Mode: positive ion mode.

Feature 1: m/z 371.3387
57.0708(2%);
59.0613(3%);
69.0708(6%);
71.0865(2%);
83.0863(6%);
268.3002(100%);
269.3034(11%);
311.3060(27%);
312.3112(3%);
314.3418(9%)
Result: Best ion formula, uncertain: C20H43N4O2+. Observed at 162 s.
Peak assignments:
- 69.0708 C5H9+
- 83.0863 C6H11+
- 268.3002 C18H38N+

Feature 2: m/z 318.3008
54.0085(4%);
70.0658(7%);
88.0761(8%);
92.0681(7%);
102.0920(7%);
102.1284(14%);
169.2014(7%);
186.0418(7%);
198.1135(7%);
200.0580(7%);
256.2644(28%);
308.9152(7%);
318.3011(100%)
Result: Likely formula C18H39NO3 ([M+H]+, ion C18H40NO3+). Observed at 182 s.
Peak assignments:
- 70.0658 C4H8N+
- 88.0761 C4H10NO+
- 102.0920 C5H12NO+
- 102.1284 C6H16N+
- 256.2644 C16H34NO+ loss of C2H6O2
- 318.3011 C18H40NO3+ precursor

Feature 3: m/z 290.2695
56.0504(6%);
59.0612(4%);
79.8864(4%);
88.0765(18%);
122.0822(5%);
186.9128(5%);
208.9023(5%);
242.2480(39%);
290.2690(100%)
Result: Composition C16H36NO3+; not identified further. Observed at 222 s.

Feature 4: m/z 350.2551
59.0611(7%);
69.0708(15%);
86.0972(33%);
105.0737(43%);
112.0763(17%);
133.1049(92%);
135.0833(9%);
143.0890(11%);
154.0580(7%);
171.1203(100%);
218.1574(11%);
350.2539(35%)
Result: Small ions: 112.0763 C6H10NO+, 86.0972 C5H12N+, 59.0611 C2H7N2+. Commonly read as 86.0972 (leucine or isoleucine immonium), though other structures fit. Formula: undetermined. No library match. Observed at 224 s.

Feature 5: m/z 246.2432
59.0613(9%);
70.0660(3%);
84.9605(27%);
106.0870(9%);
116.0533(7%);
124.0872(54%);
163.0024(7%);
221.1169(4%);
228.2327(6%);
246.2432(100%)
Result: Likely formula C14H28O2 ([M+NH4]+, ion C14H32NO2+). Observed at 224 s.

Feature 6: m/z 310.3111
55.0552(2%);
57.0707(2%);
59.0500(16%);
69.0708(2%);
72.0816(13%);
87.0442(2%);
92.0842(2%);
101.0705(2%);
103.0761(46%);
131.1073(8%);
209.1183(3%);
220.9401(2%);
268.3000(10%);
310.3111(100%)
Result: Composition C20H40NO+; not identified further. This scan alone may not settle the call. Observed at 225 s.

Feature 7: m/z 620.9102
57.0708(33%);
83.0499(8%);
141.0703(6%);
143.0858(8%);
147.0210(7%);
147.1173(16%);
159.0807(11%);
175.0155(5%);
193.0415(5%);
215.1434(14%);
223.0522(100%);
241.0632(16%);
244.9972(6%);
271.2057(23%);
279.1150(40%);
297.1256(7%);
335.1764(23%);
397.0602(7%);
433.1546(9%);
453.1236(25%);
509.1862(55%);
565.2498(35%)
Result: Small ions: 147.1173 C11H15+, 143.0858 C11H11+, 141.0703 C11H9+, 83.0499 C5H7O+. Formula: undetermined. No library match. Observed at 235 s.

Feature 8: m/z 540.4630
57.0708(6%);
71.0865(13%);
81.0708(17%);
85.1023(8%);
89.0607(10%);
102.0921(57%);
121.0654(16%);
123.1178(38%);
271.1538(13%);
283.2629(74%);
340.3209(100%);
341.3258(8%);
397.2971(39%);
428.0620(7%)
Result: Composition C32H62NO5+; not identified further. Observed at 272 s.

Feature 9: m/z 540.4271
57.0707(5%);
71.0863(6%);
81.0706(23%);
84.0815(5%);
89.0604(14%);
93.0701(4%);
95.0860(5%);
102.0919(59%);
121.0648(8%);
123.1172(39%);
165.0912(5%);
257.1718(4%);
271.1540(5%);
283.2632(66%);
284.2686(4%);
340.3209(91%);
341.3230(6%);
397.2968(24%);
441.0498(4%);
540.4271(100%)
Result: Likely formula C31H57NO6 ([M+H]+, ion C31H58NO6+). Class: Fatty Acyls. Observed at 273 s.
Chance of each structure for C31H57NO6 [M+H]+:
- CCCCCCCCCCCCCCCC(=O)OCCN1C(C)(C)CC(OC(=O)CCC(=O)O)CC1(C)C (in silico) 0.23
- none of these 0.77
Peak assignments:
- 57.0707 C4H9+
- 71.0863 C5H11+
- 81.0706 C6H9+
- 84.0815 C5H10N+
- 93.0701 C7H9+
- 95.0860 C7H11+
- 102.0919 C5H12NO+
- 121.0648 C8H9O+
- 123.1172 C9H15+
- 165.0912 C10H13O2+
- 397.2968 C23H41O5+
- 540.4271 C31H58NO6+ precursor

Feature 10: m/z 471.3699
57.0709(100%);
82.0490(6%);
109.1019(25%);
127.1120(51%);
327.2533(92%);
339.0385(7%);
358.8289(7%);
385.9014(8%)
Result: Best ion formula, uncertain: C27H51O6+. Observed at 294 s.
Peak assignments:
- 57.0709 C4H9+
- 109.1019 C8H13+
- 127.1120 C8H15O+

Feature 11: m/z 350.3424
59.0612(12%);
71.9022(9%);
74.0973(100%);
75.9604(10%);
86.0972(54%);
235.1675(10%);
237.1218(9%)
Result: Best ion formula, uncertain: C23H44NO+. Observed at 333 s.
Peak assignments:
- 74.0973 C4H12N+
- 86.0972 C5H12N+

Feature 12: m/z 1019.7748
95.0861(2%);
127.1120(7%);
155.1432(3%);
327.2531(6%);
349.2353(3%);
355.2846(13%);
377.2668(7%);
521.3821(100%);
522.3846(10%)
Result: Composition C58H108NaO12+; not identified further. Some main peaks are unassigned, so the spectrum may be mixed. Observed at 367 s.

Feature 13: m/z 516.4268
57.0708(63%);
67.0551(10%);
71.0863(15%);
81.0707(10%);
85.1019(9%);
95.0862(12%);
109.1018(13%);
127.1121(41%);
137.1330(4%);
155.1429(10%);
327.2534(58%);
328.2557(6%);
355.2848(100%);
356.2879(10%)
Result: Composition C29H58NO6+; not identified further. Observed at 372 s.

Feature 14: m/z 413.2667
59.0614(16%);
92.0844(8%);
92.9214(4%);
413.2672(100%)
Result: Composition C24H38NaO4+; not identified further. This scan alone may not settle the call. Observed at 440 s.

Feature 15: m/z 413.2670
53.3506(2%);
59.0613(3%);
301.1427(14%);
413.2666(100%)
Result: [M+Na]+ of C24H38O4; a weak lead is Dioctyl Phthalate, CCCCCCCCOC(=O)c1ccccc1C(=O)OCCCCCCCC or something close to it. Class: Benzene and substituted derivatives. This scan alone may not settle the call. Observed at 494 s.
Chance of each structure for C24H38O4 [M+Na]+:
- Dioctyl Phthalate, CCCCCCCCOC(=O)c1ccccc1C(=O)OCCCCCCCC 0.52
- Diisooctyl phthalate, CC(C)CCCCCOC(=O)c1ccccc1C(=O)OCCCCCC(C)C 0.10
- CCCCCCC(C)OC(=O)c1ccccc1C(=O)OC(C)CCCCCC 0.04
- none of these 0.34
Peak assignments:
- 301.1427 C16H22NaO4+
- 413.2666 C24H38NaO4+ precursor

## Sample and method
Species: Homo sapiens
Study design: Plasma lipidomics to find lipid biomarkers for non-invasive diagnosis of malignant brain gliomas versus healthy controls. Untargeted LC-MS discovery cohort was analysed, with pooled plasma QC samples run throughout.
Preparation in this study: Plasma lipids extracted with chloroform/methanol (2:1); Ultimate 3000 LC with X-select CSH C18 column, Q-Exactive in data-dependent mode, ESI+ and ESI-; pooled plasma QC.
Sample metadata: method: positive mode (ESI+); material: plasma; extract: chloroform/methanol (2:1)
Project: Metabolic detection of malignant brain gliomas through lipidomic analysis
Keywords: Malignant brain gliomas, Lipidomics
